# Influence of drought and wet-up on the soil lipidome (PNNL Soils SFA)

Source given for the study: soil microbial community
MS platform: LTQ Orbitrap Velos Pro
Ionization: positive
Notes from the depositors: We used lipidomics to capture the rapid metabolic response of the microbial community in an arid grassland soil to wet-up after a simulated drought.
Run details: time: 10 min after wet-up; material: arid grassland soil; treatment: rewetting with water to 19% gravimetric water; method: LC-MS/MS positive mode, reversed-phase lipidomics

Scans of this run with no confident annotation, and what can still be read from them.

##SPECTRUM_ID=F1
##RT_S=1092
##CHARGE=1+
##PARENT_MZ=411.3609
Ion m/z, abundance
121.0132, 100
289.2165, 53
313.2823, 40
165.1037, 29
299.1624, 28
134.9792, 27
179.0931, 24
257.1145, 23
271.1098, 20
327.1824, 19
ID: Ion formula C29H47O+; adduct and structure open. A better scan would help confirm this. Much of the strong signal is not assigned to this ion.

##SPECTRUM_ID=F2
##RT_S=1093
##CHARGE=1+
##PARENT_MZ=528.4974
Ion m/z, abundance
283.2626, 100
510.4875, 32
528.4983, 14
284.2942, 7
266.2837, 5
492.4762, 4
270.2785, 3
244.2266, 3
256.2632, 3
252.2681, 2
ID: Neutral losses: H2O to 510.4875. A weak lead: Cer 32:0;O3, C32H65NO4, [M+H]+.

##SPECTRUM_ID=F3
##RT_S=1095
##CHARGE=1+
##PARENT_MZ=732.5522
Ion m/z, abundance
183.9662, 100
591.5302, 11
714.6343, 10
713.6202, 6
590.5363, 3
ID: Tentative composition C40H79NO8P+. A better scan would help confirm this. Much of the strong signal is not assigned to this ion.

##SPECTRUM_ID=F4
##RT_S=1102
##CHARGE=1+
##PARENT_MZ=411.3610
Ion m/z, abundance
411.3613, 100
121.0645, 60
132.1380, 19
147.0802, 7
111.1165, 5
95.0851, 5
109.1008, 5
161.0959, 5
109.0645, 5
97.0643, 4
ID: Ion C29H47O+, likely [M+H]+ of C29H46O; structure open.
Ranked candidates for C29H46O [M+H]+: CCC(CCC(C)C1CCC2C3CC=C4CC(=O)C=CC4(C)C3CCC12C)C(C)C (48%); 5DFB5B8A-B23B-476A-A16D-E3081D5A7195, CCC(CCC(C)C1CCC2C3CCC4=CC=CC(=O)C4(C)C3CCC12C)C(C)C (5%); other (47%)

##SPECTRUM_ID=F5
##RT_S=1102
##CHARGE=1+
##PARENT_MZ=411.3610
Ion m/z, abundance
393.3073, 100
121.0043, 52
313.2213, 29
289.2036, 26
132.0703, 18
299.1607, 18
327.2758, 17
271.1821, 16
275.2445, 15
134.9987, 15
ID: Ion formula C29H47O+; adduct and structure open. A better scan would help confirm this. Much of the strong signal is not assigned to this ion.

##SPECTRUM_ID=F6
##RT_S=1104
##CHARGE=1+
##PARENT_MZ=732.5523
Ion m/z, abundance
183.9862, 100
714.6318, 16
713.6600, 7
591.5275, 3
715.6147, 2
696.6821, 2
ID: Tentative composition C40H79NO8P+. A better scan would help confirm this.

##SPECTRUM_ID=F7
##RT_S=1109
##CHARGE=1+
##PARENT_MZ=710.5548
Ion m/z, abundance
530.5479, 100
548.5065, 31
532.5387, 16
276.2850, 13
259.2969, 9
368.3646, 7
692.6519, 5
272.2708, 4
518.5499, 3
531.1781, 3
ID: Tentative composition C41H76NO8+. A better scan would help confirm this.

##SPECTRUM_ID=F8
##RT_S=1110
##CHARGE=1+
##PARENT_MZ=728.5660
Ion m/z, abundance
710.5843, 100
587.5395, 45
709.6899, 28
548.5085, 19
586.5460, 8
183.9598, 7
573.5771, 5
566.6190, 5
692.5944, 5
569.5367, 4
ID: Tentative composition C41H78NO9+. A better scan would help confirm this. Much of the strong signal is not assigned to this ion.

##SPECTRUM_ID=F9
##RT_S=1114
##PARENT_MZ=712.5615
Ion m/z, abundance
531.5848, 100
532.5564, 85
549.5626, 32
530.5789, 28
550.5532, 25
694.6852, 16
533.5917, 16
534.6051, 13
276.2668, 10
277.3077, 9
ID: Tentative composition C41H76NO8+. The selected precursor is its M+2 isotope peak.

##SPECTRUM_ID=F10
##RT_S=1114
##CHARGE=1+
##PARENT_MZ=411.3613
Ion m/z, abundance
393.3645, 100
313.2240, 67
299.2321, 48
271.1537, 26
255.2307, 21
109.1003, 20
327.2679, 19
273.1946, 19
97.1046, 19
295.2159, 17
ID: Ion formula C29H47O+; adduct and structure open. A better scan would help confirm this. Much of the strong signal is not assigned to this ion.

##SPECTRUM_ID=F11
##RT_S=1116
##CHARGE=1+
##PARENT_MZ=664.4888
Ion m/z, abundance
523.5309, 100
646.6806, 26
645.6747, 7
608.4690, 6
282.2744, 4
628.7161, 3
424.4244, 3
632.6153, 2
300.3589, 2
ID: Tentative composition C35H71NO8P+.

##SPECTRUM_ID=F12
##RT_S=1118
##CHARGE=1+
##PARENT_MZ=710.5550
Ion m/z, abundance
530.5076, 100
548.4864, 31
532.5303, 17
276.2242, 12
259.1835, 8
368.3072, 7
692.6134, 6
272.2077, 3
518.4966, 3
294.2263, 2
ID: Tentative composition C41H76NO8+. A better scan would help confirm this.

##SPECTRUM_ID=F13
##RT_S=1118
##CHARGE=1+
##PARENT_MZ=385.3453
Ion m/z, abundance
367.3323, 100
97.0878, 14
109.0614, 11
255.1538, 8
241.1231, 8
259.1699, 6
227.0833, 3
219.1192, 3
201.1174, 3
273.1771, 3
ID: Tentative composition C27H45O+.

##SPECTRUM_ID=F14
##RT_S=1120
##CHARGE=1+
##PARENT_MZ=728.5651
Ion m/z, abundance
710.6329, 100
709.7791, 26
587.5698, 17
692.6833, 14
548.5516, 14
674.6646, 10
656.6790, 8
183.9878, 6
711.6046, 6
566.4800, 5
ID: Tentative composition C41H78NO9+. A better scan would help confirm this. Much of the strong signal is not assigned to this ion.

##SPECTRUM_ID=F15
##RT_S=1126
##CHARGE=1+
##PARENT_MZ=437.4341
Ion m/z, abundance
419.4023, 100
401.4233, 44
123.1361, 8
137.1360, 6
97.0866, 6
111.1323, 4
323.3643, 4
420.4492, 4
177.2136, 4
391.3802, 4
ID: Ion formula C29H57O2+; adduct and structure open. A better scan would help confirm this.

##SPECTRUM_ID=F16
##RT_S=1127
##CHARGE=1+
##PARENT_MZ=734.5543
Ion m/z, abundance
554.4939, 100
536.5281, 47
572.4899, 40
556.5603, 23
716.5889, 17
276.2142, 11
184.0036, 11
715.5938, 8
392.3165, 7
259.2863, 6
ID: Neutral losses: C6H12O6 to 554.4939. Tentative composition C43H76NO8+.

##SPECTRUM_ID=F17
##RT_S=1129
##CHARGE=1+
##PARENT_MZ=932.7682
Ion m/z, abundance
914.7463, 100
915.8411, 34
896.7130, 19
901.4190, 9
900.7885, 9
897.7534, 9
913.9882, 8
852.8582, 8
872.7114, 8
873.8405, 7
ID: Tentative composition C60H102NO6+.

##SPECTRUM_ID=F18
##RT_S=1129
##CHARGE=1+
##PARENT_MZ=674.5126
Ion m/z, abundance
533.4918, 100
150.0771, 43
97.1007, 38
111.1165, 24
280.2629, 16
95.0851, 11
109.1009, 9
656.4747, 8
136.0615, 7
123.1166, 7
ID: Ion C37H73NO7P+, likely [M+H]+ of C37H72NO7P; structure open.

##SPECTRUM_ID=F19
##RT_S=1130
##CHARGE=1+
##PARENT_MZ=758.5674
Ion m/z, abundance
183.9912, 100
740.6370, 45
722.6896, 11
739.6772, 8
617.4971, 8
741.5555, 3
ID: Tentative composition C42H81NO8P+. A better scan would help confirm this.

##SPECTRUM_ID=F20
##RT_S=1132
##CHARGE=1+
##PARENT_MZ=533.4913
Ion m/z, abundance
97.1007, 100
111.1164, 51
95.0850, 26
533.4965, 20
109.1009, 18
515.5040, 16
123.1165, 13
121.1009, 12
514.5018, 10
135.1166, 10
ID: Fragment formulas: 123.1165 C9H15+, 121.1009 C9H13+, 111.1164 C8H15+, 109.1009 C8H13+, 97.1007 C7H13+, 95.0850 C7H11+. Tentative composition C35H65O3+.

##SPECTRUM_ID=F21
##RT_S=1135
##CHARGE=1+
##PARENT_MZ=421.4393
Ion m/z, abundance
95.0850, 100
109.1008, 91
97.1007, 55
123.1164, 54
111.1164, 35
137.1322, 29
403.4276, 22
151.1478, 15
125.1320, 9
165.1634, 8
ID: Ion C29H57O+, likely [M+H]+ of C29H56O; structure open.
Ranked candidates for C29H56O [M+H]+: nonacos-10-en-2-one, CCCCCCCCCCCCCCCCCCC=CCCCCCCCC(C)=O (18%); other (82%)

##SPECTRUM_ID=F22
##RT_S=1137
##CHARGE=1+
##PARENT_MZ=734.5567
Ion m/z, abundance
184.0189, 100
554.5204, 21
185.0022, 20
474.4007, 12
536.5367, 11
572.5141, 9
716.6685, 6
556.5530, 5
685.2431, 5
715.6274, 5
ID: Tentative composition C43H76NO8+. A better scan would help confirm this. Much of the strong signal is not assigned to this ion.

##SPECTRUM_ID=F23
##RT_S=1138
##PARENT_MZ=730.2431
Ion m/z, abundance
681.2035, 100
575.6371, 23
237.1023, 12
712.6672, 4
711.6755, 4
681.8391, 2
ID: Formula candidates: C34H40N3O15+, score 0.09.

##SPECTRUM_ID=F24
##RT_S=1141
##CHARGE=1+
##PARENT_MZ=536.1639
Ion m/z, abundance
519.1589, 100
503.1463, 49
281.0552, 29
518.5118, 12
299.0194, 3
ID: Likely siloxane background ion. A better scan would help confirm this.

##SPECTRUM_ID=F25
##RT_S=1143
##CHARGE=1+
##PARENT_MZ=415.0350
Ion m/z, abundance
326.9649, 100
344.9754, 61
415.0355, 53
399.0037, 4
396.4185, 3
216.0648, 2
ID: Likely inorganic or metal-containing ion.

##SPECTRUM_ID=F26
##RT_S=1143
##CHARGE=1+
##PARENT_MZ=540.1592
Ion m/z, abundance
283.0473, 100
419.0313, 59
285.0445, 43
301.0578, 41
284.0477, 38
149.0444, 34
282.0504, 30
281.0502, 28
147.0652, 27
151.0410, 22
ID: Low-mass fragments fit 149.0444 C5H9O5+.

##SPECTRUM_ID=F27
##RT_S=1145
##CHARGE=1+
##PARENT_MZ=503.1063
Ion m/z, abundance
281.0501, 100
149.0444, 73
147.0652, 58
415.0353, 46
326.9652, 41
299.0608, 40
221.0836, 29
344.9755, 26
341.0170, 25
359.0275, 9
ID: Low-mass fragments fit 149.0444 C5H9O5+, 147.0652 C6H11O4+.

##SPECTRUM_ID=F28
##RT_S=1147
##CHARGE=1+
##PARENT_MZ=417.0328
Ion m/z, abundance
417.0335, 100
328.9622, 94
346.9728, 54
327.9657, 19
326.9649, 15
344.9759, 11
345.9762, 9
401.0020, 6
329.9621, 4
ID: Likely inorganic or metal-containing ion.

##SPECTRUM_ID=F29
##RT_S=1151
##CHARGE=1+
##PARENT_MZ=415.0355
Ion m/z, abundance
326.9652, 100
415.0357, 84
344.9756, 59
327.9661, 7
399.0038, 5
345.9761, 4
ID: Likely inorganic or metal-containing ion.

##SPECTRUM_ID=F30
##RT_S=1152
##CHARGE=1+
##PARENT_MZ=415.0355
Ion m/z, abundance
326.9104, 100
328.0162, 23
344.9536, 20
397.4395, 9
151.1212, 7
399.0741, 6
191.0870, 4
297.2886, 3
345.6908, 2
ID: Likely inorganic or metal-containing ion. A better scan would help confirm this.

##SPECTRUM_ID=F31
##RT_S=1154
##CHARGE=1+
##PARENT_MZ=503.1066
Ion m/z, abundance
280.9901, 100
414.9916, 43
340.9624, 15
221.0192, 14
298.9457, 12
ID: Likely siloxane background ion. A better scan would help confirm this.

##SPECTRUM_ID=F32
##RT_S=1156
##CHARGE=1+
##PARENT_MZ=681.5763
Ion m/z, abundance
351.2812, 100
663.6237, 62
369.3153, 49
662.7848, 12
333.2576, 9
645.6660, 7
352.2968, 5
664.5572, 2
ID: Ion formula C40H77N2O6+; adduct and structure open. A better scan would help confirm this.

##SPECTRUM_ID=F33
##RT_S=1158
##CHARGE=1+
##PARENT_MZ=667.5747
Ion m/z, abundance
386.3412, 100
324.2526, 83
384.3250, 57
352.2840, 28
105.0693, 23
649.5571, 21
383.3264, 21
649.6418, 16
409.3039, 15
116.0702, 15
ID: Low-mass fragments fit 116.0702 C5H10NO2+, 105.0693 C8H9+. Formula candidates: C43H75N2O3+, score 0.74. If right, neutral C43H74N2O3, [M+H]+.

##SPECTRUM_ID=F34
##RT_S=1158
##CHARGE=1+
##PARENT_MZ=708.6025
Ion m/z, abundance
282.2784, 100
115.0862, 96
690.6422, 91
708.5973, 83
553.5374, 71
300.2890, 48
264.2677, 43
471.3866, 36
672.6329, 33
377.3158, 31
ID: Low-mass fragments fit 115.0862 C5H11N2O+.
